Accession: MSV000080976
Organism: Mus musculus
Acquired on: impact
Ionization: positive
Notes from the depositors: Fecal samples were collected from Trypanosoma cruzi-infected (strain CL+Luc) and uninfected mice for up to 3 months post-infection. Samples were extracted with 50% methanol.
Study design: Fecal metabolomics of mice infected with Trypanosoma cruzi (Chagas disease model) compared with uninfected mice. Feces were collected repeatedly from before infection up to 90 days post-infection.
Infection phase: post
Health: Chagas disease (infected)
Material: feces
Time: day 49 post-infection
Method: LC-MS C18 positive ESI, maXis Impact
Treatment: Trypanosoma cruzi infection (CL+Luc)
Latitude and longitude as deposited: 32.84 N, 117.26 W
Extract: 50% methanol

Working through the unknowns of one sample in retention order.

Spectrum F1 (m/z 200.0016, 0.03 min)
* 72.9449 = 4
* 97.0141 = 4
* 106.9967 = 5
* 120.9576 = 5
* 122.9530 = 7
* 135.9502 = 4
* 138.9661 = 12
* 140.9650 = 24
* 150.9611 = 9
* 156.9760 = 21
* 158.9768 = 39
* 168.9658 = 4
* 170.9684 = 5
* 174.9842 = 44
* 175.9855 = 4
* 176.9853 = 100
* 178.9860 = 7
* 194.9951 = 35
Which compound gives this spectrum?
Reads as inorganic or metal-containing ion.

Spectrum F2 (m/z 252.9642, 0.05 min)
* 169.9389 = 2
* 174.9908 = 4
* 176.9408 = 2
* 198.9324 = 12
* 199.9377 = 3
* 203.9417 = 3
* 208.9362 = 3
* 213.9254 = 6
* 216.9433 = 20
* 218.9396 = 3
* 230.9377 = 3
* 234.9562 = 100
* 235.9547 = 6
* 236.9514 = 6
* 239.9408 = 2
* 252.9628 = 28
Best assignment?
Reads as inorganic or metal-containing ion.

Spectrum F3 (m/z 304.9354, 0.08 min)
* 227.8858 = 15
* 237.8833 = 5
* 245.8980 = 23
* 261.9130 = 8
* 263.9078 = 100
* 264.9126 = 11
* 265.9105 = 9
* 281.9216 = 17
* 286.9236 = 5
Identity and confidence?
Reads as inorganic or metal-containing ion.

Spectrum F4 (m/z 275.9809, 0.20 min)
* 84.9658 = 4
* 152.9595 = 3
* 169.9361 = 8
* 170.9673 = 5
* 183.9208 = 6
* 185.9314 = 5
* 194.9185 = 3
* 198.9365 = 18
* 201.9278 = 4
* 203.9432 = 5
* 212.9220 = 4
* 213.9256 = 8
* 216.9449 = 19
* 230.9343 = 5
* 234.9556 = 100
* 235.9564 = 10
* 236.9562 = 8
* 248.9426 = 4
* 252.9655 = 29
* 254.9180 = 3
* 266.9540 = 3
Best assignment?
Reads as inorganic or metal-containing ion.

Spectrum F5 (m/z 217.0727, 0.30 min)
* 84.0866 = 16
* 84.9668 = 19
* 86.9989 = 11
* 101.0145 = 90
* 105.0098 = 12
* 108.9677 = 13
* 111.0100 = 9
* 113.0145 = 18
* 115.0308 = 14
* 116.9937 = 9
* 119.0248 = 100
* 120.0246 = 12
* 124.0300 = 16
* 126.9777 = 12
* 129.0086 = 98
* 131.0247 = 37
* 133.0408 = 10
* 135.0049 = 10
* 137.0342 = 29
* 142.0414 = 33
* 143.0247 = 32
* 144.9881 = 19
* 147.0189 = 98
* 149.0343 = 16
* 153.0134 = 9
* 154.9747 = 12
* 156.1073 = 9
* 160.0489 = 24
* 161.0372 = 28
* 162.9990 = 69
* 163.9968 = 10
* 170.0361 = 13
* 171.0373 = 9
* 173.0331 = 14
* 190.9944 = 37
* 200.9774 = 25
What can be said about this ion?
Likely calcium adduct ion: CaC4H16N3O3Na+.

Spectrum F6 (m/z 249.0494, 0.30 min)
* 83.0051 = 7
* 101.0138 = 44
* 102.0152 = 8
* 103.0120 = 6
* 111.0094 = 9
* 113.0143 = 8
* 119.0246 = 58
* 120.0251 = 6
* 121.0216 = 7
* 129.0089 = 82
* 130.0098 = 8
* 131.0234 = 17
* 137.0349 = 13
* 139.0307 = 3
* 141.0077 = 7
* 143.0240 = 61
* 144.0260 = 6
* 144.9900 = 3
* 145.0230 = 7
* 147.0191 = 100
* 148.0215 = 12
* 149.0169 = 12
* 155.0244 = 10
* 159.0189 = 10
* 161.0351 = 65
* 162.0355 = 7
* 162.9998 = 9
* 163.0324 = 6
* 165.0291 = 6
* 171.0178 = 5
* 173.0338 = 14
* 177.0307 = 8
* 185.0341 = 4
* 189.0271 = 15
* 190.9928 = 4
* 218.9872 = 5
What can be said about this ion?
Likely calcium adduct ion: CaC11H14N2Cl+.

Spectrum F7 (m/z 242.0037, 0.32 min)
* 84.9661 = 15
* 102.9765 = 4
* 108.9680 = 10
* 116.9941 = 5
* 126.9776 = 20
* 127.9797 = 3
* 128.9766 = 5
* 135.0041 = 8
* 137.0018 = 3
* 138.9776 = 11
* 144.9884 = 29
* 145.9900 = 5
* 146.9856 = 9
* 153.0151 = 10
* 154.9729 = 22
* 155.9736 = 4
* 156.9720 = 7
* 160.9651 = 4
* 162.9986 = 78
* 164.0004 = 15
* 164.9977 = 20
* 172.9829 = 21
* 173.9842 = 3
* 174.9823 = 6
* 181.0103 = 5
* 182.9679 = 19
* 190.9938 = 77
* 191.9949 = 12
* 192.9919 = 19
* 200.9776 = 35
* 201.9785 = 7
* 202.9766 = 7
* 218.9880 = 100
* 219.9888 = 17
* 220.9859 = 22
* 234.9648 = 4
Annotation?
Reads as inorganic or metal-containing ion.

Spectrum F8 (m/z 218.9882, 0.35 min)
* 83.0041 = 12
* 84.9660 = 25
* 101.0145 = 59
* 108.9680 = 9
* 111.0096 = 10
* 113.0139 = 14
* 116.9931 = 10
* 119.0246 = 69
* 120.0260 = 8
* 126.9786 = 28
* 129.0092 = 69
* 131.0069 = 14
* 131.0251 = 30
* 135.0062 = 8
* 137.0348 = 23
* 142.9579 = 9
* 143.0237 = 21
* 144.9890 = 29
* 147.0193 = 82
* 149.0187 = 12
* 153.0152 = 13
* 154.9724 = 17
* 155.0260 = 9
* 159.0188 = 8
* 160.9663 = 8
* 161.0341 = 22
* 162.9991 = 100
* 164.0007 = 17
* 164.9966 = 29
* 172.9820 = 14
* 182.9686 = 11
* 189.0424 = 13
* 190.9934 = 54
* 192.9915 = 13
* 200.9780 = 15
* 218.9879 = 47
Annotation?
Neutral losses: H2O to 200.9780, CO to 190.9934, CH2O2 + H2O to 154.9724, C2H2O3 to 144.9890.

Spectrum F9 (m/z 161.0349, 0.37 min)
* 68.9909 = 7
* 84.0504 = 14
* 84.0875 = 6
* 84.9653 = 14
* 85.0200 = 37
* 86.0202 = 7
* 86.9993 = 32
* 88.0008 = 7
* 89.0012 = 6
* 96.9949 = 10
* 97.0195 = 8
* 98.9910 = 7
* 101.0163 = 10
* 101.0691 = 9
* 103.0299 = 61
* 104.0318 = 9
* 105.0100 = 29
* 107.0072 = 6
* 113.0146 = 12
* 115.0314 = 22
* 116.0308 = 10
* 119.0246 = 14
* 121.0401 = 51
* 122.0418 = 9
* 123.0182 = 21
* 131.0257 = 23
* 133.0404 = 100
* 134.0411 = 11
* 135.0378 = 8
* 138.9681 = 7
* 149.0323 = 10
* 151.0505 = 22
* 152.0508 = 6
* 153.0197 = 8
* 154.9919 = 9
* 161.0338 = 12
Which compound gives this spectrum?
Neutral losses: CO to 133.0404, C2H2O to 119.0246. Tentative formulas, best first: C8H5N2O2+ (46% of fragment height). The first would be C8H4N2O2 as [M+H]+. Under C8H5N2O2+: main product ions: 133.0404 C7H5N2O+, 123.0182 C5H3N2O2+.

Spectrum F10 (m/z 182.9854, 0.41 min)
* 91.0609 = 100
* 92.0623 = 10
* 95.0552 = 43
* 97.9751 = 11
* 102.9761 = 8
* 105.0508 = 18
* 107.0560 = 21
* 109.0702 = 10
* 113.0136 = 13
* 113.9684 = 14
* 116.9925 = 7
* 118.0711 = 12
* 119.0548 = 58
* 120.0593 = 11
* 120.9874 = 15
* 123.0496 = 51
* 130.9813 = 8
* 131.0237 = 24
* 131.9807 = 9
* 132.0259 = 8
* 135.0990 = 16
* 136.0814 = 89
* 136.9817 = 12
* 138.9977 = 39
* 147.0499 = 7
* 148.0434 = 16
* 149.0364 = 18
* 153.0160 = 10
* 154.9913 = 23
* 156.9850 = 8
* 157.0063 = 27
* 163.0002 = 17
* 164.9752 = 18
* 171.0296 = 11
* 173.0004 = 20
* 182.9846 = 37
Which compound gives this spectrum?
Neutral losses: H2O to 164.9752, CO to 154.9913.

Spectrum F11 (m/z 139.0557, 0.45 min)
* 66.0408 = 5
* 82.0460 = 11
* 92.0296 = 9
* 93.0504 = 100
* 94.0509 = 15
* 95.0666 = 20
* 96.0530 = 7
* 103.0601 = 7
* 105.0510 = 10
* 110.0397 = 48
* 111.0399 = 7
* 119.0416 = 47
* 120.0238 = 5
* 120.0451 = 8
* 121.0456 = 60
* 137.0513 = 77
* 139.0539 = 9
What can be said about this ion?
Neutral losses: H2O to 121.0456, CO2 to 95.0666, CH2O2 to 93.0504.

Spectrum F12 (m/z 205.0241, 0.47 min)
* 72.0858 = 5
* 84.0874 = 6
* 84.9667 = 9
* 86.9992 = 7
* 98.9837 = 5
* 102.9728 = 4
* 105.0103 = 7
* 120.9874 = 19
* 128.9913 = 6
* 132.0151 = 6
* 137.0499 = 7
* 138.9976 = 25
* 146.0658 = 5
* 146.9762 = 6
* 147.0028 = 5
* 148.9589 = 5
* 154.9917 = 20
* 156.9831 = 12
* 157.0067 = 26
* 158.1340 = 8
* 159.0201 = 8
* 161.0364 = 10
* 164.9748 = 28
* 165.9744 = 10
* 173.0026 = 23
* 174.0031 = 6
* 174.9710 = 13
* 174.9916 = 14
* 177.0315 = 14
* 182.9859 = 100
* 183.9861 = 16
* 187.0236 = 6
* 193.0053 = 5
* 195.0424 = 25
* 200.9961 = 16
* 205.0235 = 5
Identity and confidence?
Likely iron adduct ion: FeC6H15NOS+.

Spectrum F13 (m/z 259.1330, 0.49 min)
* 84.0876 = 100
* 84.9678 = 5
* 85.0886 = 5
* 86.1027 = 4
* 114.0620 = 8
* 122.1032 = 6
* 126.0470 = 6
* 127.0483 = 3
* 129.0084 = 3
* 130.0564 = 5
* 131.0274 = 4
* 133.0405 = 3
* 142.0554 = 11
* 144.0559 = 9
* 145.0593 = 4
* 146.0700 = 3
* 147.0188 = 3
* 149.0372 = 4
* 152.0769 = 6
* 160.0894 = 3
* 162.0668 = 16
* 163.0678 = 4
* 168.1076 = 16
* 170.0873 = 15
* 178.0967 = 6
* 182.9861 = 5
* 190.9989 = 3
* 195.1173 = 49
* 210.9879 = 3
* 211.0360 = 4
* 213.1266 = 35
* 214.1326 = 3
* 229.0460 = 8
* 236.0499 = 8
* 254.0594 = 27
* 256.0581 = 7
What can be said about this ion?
Neutral losses: CH2O2 to 213.1266, CH2O2 + H2O to 195.1173.

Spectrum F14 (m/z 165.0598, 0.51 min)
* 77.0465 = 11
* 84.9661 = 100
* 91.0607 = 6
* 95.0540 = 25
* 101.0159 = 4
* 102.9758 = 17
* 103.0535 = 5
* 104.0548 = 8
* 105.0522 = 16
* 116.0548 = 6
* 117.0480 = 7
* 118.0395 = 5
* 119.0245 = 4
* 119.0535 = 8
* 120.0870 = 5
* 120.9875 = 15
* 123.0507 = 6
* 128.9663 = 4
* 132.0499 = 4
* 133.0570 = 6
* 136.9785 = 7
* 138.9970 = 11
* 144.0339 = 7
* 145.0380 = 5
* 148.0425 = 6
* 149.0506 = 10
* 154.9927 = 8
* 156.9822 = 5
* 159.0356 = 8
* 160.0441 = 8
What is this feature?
Reads as inorganic or metal-containing ion. This scan alone may not settle the call.

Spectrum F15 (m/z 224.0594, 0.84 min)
* 89.0466 = 2
* 91.0599 = 2
* 95.0575 = 2
* 97.9753 = 2
* 105.0751 = 2
* 106.0715 = 7
* 107.0536 = 3
* 108.0508 = 2
* 110.0667 = 2
* 116.0556 = 15
* 117.0657 = 2
* 120.0837 = 2
* 123.0510 = 2
* 132.0882 = 5
* 134.0656 = 17 <C5H12NOS+ loss of C2H2O4>
* 134.9479 = 2
* 135.0367 = 2
* 135.0664 = 4
* 136.0437 = 3
* 138.9709 = 2
* 144.0499 = 18 <C6H10NOS+ loss of CH4O4>
* 145.0550 = 3
* 148.0468 = 3
* 154.9478 = 2
* 156.9789 = 2
* 158.9780 = 2
* 162.0605 = 100 <C6H12NO2S+ loss of CH2O3>
* 163.0631 = 9
* 164.0395 = 12 <C5H10NO3S+ loss of C2H4O2>
* 174.9876 = 4
* 176.9872 = 2
* 178.0780 = 6
* 184.9753 = 3
What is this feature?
Best ion formula, uncertain: C7H14NO5S+. This ion alone may not settle the call.

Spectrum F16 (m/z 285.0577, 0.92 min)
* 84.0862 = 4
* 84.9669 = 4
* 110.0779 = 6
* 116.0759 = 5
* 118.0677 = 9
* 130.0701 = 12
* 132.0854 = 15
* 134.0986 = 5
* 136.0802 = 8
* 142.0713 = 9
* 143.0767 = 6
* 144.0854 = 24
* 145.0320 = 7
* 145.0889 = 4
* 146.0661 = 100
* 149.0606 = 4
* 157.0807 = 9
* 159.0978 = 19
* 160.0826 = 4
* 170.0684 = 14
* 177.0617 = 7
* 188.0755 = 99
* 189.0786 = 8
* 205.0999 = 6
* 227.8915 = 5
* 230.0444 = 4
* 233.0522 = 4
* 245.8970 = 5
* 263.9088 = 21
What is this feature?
Ion formula C11H13N2O5S+; adduct and structure open. Much of the strong signal is not assigned to this ion.
